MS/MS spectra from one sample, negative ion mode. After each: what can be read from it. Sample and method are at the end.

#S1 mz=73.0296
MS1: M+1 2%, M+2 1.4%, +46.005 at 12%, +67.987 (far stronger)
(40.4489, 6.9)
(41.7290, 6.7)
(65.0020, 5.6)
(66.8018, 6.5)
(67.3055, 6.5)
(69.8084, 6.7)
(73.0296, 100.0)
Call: Composition C3H5O2-; not identified further. This scan alone may not settle the call. Observed at 9.9 min. Collision energy 77.

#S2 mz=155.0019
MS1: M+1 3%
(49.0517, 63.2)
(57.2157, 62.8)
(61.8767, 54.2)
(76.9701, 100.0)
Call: Best ion formula, uncertain: C3H7O5S-. This scan alone may not settle the call. Observed at 9.9 min. Collision energy 77.

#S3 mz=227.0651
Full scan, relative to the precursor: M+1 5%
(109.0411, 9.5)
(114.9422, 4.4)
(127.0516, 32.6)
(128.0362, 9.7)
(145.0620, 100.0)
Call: Unknown. Observed at 9.9 min. Collision energy 77.

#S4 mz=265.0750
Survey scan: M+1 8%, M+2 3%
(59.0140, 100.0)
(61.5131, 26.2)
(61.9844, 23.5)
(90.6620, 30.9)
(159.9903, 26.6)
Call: Best ion formula, uncertain: C10H17O6S-. This scan alone may not settle the call. Observed at 9.9 min. Collision energy 77.

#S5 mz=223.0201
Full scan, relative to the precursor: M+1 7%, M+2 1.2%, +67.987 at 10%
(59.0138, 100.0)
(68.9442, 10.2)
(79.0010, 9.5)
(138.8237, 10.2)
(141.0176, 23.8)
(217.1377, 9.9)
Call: Probably not a sample metabolite as such: salt cluster ion, C6H9O6Na2-. Observed at 9.9 min. Collision energy 77.

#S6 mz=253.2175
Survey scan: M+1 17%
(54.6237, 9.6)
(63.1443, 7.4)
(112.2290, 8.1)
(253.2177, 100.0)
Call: Composition C16H29O2-; not identified further. This scan alone may not settle the call. Observed at 9.9 min. Collision energy 77.

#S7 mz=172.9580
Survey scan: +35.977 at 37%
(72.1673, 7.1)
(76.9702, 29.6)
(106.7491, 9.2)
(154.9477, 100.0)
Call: Composition C2H5O5S2-; not identified further. This scan alone may not settle the call. Observed at 9.9 min. Collision energy 77.

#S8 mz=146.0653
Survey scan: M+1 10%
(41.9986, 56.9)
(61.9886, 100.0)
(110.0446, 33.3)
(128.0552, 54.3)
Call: Composition C5H9N2O3-; not identified further. Class: Carboxylic acids and derivatives. The selected precursor is its M+1 isotope peak. Observed at 9.9 min. Collision energy 77.

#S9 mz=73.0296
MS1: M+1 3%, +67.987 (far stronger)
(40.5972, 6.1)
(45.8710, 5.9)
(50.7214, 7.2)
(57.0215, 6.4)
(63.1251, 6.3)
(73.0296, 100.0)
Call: Best ion formula, uncertain: C3H5O2-. This scan alone may not settle the call. Observed at 9.9 min. Collision energy 77.

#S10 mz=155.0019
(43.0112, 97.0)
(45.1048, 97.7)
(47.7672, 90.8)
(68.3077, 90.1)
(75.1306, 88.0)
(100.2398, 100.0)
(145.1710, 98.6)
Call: Best ion formula, uncertain: C3H7O5S-. This scan alone may not settle the call. Much of the strong signal is not assigned to this ion. Observed at 9.9 min. Collision energy 77.

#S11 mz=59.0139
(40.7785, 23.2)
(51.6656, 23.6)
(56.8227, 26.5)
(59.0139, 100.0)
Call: Composition C2H3O2-; not identified further. This scan alone may not settle the call. Observed at 9.9 min. Collision energy 77.

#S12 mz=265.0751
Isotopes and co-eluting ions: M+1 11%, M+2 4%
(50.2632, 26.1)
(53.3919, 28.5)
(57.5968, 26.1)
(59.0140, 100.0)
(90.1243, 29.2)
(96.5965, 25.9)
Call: Best ion formula, uncertain: C10H17O6S-. This scan alone may not settle the call. Much of the strong signal is not assigned to this ion. Observed at 9.9 min. Collision energy 77.

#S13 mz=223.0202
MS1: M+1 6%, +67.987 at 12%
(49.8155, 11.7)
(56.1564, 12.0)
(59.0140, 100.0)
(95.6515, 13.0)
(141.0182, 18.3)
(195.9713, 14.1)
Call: Probably not a sample metabolite as such: salt cluster ion, C6H9O6Na2-. This scan alone may not settle the call. Observed at 10.0 min. Collision energy 77.

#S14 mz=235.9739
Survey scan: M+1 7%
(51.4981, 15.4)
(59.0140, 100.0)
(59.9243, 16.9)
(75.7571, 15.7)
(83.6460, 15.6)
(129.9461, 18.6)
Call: Likely inorganic or metal-containing ion. This scan alone may not settle the call. Observed at 10.0 min. Collision energy 77.

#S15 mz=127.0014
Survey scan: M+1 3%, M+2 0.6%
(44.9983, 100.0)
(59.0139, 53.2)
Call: Probably not a sample metabolite as such: salt cluster ion, C3H4O4Na-. Observed at 10.0 min. Collision energy 77.

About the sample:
Species: Escherichia coli
Acquired on: Thermo Orbitrap Exploris 240
Preparation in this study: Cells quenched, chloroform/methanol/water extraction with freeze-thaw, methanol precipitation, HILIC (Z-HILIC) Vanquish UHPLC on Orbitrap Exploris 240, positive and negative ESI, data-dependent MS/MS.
Time: 0 h
Treatment: untreated growth control
Material: bacterial cell pellet
Strain: clinical isolate
Title: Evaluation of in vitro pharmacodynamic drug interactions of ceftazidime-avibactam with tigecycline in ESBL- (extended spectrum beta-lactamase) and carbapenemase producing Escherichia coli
